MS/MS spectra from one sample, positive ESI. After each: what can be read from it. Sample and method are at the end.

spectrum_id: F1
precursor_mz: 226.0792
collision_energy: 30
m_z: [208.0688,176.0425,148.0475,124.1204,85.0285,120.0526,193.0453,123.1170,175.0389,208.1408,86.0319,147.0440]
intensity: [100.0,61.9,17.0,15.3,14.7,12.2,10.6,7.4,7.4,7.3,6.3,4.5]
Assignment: Composition C11H13O5+; not identified further. The selected precursor is its M+1 isotope peak. Observed at 212 s.

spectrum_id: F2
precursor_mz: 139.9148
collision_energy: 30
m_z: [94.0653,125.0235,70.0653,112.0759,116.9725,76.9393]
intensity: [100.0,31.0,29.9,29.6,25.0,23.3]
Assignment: No annotation. Observed at 213 s.

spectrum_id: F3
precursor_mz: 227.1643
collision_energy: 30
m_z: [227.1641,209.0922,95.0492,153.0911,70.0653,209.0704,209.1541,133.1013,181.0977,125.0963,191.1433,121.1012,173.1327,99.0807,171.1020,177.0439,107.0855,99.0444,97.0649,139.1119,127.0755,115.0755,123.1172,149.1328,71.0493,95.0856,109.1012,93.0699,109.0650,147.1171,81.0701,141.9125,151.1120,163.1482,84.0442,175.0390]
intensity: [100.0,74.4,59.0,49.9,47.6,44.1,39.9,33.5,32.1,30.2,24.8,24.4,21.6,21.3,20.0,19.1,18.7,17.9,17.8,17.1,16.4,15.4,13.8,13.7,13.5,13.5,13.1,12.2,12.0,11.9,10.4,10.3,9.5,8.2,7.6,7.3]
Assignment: Mass differences fit H2O to 209.1541, 2 H2O to 191.1433, 3 H2O to 173.1327, C4H8 to 171.1020. By mass alone: 171.1020 C9H15O3+, 163.1482 C12H19+, 153.0911 C9H13O2+, 151.1120 C10H15O+, 149.1328 C11H17+, 139.1119 C9H15O+, 127.0755 C7H11O2+, 125.0963 C8H13O+, 123.1172 C9H15+, 121.1012 C9H13+, 115.0755 C6H11O2+, 109.1012 C8H13+, 109.0650 C7H9O+, 107.0855 C8H11+, 99.0807 C6H11O+, 99.0444 C5H7O2+, 97.0649 C6H9O+, 95.0856 C7H11+, 95.0492 C6H7O+, 93.0699 C7H9+, 81.0701 C6H9+, 71.0493 C4H7O+. Observed at 214 s.

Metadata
Species: Arabidopsis thaliana
Acquired on: Thermo Q Exactive HF hybrid Orbitrap
Material: plant tissue
Method: HILIC amide, positive mode
Project: Arabidopsis Nit1 knockout metabolomics
